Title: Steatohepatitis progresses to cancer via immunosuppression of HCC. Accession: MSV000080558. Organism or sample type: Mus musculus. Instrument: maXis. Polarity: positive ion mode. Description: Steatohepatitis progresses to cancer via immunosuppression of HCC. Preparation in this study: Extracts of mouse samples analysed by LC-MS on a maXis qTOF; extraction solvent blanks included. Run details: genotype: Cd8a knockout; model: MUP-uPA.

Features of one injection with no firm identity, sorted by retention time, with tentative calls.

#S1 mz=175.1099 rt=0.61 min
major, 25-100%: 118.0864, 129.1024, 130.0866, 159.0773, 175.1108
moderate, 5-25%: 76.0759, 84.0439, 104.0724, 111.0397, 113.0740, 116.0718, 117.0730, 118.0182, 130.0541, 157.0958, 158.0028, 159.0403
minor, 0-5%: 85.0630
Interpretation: Tentative formulas, best first: C7H15N2O3+ (score 0.76, explains 56%). The first would be C7H14N2O3 as [M+H]+. Assuming C7H15N2O3+: assigned ions: 159.0773 C6H11N2O3+, 129.1024 C6H13N2O+, 118.0864 C5H12NO2+. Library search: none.

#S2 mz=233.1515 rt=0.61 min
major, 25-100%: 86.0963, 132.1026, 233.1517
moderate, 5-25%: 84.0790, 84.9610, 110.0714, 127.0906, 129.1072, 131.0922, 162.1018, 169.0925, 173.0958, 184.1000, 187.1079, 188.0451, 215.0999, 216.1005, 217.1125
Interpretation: Precursor loses C2H6O to 187.1079. Ion formula probably C10H21N2O4+. A better scan would help confirm this.

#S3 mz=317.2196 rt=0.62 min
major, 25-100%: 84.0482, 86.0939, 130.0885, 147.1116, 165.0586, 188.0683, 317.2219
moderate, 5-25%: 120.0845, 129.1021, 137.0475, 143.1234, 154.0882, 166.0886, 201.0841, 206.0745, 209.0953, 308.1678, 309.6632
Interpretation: Low-mass fragments fit 154.0882 C8H12NO2+. No formula scored well. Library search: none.
